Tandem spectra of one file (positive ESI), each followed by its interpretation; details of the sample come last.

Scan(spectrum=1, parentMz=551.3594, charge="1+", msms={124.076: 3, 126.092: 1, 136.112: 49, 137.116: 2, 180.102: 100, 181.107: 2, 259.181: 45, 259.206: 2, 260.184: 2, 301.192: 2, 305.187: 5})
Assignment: Small ions: 136.112 C9H14N+. Candidate ion formulas, none certain: C32H47N4O4+ (96% of fragment height). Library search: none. Eluted at 5.8 min.

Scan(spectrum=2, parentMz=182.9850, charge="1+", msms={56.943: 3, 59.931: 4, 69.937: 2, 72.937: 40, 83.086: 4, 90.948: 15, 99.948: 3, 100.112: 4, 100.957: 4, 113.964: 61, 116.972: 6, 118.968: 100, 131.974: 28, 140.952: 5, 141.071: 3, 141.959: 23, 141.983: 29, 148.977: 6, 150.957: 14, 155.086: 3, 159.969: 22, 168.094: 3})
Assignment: Reads as inorganic or metal-containing ion. Eluted at 5.8 min.

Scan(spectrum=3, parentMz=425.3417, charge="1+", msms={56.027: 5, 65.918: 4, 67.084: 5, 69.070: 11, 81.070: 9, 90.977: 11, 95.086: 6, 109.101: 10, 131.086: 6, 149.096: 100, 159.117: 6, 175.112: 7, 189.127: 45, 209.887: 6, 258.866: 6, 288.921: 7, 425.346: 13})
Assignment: C29H45O2+; most likely C29H44O2 as [M+H]+. No structure assigned. Eluted at 5.9 min.
Candidates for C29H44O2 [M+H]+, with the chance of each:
- alpha-Tocotrienol, CC(C)=CCCC(C)=CCCC(C)=CCCC1(C)CCc2c(C)c(O)c(C)c(C)c2O1, p=0.50
- CC(=CCCC(C)=CCCC(C)=CCCC1(C)CCc2c(C)cc(C)c(C)c2O1)CO (in silico), p=0.04
- not listed, p=0.46
Assigned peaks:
- 69.070 = C5H9+
- 81.070 = C6H9+
- 95.086 = C7H11+
- 109.101 = C8H13+
- 131.086 = C10H11+
- 149.096 = C10H13O+
- 159.117 = C12H15+
- 175.112 = C12H15O+
- 189.127 = C13H17O+
- 425.346 = C29H45O2+ precursor

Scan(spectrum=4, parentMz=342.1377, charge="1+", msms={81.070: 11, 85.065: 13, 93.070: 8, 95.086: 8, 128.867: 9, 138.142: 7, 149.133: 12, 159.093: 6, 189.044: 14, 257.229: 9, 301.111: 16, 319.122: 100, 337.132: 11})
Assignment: Small ions: 149.133 C11H17+, 95.086 C7H11+, 93.070 C7H9+, 85.065 C5H9O+, 81.070 C6H9+. Formula: undetermined. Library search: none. Eluted at 5.9 min.

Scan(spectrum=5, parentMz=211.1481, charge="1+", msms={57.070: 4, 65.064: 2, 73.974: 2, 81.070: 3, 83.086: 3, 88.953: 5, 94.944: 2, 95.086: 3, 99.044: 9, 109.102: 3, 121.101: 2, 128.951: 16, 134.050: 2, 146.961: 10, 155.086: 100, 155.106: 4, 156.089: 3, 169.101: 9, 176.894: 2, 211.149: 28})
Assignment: Ion formula C16H19+; adduct and structure open. A better scan would help confirm this. Eluted at 5.9 min.
Assigned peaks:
- 57.070 = C4H9+
- 155.086 = C12H11+
- 169.101 = C13H13+
- 211.149 = C16H19+ precursor

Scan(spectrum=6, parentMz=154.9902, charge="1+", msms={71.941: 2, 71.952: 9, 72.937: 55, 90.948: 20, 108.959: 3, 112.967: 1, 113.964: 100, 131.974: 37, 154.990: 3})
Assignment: Reads as inorganic or metal-containing ion. Eluted at 6.0 min.

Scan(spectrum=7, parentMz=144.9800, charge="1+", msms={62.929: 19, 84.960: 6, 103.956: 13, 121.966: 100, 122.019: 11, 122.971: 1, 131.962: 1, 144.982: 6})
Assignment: Reads as inorganic or metal-containing ion. Eluted at 6.0 min.

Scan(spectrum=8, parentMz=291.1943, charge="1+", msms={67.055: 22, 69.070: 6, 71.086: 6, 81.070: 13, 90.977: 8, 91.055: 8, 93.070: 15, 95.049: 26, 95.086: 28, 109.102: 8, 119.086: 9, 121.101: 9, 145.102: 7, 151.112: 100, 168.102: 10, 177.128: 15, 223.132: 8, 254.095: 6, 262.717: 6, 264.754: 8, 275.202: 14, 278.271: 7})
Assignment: Best ion formula, uncertain: C18H27O3+. A better scan would help confirm this. Eluted at 6.0 min.
Assigned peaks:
- 67.055 = C5H7+
- 69.070 = C5H9+
- 71.086 = C5H11+
- 81.070 = C6H9+
- 91.055 = C7H7+
- 93.070 = C7H9+
- 95.049 = C6H7O+
- 95.086 = C7H11+
- 109.102 = C8H13+
- 119.086 = C9H11+
- 121.101 = C9H13+
- 145.102 = C11H13+
- 151.112 = C10H15O+
- 177.128 = C12H17O+

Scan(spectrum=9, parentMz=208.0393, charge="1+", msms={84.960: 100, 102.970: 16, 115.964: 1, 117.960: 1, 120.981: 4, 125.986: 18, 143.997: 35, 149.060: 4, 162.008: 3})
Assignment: Reads as calcium adduct ion (CaC7H10N3O2+). Eluted at 6.0 min.

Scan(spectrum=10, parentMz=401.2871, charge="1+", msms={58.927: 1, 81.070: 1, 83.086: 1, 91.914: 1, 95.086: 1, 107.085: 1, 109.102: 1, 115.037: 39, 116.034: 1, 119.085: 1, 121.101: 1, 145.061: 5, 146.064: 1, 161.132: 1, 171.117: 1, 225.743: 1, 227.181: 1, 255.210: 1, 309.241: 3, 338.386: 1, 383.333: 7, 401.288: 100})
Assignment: C20H42NaO6+; most likely C20H42O6 as [M+Na]+. No structure assigned. Eluted at 6.0 min.
Assigned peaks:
- 115.037 = C3H8NaO3+
- 309.241 = C17H34NaO3+
- 401.288 = C20H42NaO6+ precursor

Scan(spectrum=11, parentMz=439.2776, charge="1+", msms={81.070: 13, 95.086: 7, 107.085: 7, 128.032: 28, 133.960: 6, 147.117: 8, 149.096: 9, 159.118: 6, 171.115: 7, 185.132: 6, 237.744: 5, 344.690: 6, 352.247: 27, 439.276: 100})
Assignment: Best ion formula, uncertain: C21H40N2NaO6+. Eluted at 6.0 min.
Assigned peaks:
- 81.070 = C6H9+
- 95.086 = C7H11+
- 107.085 = C8H11+
- 128.032 = C3H7NNaO3+
- 147.117 = C11H15+
- 149.096 = C10H13O+
- 159.118 = C12H15+
- 185.132 = C14H17+
- 439.276 = C21H40N2NaO6+ precursor

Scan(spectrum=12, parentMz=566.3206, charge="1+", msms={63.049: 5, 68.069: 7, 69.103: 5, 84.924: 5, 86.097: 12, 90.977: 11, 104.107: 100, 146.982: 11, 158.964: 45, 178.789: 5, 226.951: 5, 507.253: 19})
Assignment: Tentatively the lipid LPC 20:4 (C28H50NO7P, [M+Na]+). Another ion of the same compound would help confirm this. Eluted at 6.0 min.
Assigned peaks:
- 86.097 = C5H12N+
- 104.107 = C5H14NO+
- 146.982 = C2H5NaO4P+

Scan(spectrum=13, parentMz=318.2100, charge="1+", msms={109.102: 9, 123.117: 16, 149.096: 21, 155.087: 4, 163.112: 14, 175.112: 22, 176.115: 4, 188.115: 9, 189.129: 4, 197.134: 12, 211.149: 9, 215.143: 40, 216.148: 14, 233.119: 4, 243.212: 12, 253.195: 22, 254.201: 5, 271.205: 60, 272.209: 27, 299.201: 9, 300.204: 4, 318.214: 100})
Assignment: Small ions: 123.117 C9H15+, 109.102 C8H13+. Formula: undetermined. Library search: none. Eluted at 6.1 min.

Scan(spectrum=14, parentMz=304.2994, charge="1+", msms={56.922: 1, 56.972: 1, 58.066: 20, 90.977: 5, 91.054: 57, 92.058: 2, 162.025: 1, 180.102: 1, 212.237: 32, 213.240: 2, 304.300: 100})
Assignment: [M]+ of C21H38N; probably Benzododecinium, CCCCCCCCCCCC[N+](C)(C)Cc1ccccc1 or a near isomer. Class: Benzene and substituted derivatives. Eluted at 6.2 min.
Candidates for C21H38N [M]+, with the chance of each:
- Benzododecinium, CCCCCCCCCCCC[N+](C)(C)Cc1ccccc1, p=0.82
- not listed, p=0.18
Assigned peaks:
- 58.066 = C3H8N+
- 91.054 = C7H7+
- 212.237 = C14H30N+
- 304.300 = C21H38N+ precursor

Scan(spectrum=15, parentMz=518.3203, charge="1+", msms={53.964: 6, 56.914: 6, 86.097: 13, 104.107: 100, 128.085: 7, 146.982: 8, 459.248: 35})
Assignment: Probably LPC 16:0, C24H50NO7P, as [M+Na]+. Eluted at 6.2 min.
Assigned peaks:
- 86.097 = C5H12N+
- 104.107 = C5H14NO+
- 146.982 = C2H5NaO4P+
- 459.248 = C21H41NaO7P+

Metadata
Source: Rattus norvegicus
MS platform: Q Exactive
Preparation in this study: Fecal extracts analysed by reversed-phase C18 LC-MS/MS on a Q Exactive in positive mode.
Run details: treatment: prebiotic diet; setting: chronic disruption of rhythms; material: feces
Title: ONR Primary - Rat - fecal
Keywords: ONR, Stool, metabolomics, sleep, GNPS
Repository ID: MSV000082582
